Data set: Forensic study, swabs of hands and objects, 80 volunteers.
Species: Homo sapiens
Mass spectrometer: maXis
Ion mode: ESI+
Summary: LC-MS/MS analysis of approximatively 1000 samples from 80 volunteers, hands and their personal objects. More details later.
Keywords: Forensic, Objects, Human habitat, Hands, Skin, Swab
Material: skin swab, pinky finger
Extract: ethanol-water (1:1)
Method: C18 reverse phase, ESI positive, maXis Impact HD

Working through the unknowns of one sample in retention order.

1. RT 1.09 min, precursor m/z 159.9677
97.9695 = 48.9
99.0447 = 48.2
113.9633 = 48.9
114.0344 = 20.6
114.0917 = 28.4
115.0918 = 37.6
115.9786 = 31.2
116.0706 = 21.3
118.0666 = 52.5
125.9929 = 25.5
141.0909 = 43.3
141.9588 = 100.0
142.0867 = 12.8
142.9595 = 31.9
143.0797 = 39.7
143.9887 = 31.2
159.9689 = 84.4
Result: Precursor loses CO2 to 115.9786, CH2O2 to 113.9633.

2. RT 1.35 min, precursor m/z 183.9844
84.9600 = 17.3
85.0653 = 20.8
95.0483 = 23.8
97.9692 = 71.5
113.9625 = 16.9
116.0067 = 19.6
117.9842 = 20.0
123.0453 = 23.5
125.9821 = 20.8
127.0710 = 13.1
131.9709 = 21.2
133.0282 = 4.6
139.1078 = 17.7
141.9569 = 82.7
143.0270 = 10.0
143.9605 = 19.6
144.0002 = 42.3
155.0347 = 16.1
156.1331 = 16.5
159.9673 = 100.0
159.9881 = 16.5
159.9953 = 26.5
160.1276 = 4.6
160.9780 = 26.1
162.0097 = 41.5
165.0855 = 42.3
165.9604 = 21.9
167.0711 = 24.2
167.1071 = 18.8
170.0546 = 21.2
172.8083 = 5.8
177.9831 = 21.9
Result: Unassigned.

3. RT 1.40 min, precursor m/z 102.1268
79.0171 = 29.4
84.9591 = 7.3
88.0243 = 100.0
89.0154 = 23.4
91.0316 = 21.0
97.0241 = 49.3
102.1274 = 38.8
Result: Tentative composition C6H16N+. This scan alone may not settle the call. Much of the strong signal is not assigned to this ion.

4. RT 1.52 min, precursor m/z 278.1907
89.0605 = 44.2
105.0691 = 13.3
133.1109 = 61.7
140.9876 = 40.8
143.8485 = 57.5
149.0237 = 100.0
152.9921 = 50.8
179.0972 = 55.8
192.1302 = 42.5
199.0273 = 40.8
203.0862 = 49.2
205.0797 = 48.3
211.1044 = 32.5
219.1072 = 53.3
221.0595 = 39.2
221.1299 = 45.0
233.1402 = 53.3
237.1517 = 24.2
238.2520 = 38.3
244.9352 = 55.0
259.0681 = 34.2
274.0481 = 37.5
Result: By mass alone: 105.0691 C8H9+, 89.0605 C4H9O2+. Often a marker: 89.0605 (polyethylene glycol unit); isomers are possible.

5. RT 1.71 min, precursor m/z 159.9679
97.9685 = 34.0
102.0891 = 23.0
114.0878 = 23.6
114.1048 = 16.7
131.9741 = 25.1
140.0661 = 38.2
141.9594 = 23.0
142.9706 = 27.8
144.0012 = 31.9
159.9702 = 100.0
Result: Reads as inorganic or metal-containing ion. This scan alone may not settle the call. Estimated probability 0.56.

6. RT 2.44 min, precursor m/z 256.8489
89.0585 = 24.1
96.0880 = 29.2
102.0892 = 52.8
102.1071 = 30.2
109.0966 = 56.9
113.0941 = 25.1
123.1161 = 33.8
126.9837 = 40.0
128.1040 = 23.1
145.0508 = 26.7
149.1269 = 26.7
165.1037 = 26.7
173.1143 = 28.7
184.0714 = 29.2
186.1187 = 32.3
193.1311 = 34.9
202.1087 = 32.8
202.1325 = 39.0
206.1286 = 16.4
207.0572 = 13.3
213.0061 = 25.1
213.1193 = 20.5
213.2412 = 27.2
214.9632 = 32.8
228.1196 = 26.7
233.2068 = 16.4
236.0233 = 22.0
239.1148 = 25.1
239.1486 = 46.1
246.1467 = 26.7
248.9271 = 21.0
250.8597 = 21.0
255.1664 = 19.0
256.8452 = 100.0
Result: Unassigned.

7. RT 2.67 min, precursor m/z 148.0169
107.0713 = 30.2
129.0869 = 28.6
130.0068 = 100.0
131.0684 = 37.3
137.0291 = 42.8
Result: Ion C3H6N3O2S+, likely [M+H]+ of C3H5N3O2S; structure open. Much of the strong signal is not assigned to this ion.

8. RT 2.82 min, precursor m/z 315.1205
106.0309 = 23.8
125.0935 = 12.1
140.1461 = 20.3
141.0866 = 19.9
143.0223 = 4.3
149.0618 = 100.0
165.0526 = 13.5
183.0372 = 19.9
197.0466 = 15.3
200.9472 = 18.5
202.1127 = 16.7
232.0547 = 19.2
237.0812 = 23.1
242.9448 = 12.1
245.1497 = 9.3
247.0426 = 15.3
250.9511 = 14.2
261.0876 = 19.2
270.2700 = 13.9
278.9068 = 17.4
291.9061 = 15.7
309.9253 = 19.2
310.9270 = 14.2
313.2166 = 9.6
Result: Tentative composition C18H19O5+. This scan alone may not settle the call. Much of the strong signal is not assigned to this ion.

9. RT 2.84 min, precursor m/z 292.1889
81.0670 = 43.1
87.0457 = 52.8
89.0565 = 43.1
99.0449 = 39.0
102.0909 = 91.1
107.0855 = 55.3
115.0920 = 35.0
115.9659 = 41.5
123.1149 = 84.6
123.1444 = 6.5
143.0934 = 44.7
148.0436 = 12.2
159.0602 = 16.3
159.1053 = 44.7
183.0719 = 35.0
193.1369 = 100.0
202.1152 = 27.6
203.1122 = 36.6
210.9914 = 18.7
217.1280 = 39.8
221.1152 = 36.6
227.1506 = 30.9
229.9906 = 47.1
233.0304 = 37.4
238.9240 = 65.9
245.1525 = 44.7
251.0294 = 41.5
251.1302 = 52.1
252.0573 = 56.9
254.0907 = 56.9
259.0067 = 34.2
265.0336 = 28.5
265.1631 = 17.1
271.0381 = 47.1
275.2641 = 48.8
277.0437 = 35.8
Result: By mass alone: 107.0855 C8H11+, 99.0449 C5H7O2+.

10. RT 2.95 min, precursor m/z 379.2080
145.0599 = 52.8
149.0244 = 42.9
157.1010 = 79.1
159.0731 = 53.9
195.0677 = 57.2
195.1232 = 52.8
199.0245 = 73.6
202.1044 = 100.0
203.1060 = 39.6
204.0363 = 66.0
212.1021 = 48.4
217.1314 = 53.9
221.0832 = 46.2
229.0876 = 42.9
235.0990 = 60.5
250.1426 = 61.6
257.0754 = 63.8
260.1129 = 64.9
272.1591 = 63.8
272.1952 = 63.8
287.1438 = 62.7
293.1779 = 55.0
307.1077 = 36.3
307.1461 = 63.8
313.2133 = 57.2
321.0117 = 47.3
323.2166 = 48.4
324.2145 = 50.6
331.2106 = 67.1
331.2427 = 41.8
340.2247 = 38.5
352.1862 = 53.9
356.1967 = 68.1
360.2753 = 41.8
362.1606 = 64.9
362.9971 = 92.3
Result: By mass alone: 157.1010 C12H13+, 145.0599 C5H9N2O3+.

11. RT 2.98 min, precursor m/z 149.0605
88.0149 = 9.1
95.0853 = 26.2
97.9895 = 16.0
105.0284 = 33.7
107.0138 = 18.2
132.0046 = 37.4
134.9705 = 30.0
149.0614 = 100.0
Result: Precursor loses C3H6 to 107.0138.

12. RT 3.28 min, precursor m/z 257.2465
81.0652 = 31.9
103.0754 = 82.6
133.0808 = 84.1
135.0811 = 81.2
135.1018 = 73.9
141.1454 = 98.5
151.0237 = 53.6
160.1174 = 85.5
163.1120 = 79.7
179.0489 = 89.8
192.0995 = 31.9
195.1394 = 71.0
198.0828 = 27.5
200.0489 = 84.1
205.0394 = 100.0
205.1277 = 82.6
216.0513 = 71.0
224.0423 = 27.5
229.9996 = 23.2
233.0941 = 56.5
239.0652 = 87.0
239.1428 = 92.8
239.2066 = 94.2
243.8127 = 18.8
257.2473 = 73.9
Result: Unassigned.

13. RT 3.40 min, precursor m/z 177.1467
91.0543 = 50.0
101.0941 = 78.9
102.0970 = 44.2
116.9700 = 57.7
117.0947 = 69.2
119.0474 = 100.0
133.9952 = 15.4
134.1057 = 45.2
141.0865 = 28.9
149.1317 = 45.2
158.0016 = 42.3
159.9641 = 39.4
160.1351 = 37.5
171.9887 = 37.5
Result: Not annotated.

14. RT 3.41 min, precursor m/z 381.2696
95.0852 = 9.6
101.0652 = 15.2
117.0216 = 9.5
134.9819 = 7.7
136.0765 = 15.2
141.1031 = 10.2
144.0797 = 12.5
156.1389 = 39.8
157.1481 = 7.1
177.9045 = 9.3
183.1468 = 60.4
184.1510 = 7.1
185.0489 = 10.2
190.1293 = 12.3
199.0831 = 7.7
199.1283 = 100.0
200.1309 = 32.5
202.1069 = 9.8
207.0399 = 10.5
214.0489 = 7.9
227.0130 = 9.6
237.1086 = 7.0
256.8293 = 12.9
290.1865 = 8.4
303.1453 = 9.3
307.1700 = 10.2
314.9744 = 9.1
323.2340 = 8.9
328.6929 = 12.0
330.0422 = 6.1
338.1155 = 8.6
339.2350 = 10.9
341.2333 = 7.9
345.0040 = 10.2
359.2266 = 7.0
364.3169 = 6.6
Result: By mass alone: 156.1389 C9H18NO+, 144.0797 C10H10N+, 95.0852 C7H11+.

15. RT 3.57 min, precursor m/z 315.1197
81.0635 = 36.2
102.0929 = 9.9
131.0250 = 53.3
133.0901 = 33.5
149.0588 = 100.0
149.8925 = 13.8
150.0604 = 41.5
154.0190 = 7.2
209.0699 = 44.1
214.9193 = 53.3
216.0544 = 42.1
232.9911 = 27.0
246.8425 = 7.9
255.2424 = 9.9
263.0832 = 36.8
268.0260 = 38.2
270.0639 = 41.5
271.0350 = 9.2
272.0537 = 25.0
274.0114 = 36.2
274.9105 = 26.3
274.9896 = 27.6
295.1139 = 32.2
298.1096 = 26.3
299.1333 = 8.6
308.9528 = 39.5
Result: Tentative composition C18H19O5+. This scan alone may not settle the call. Much of the strong signal is not assigned to this ion.
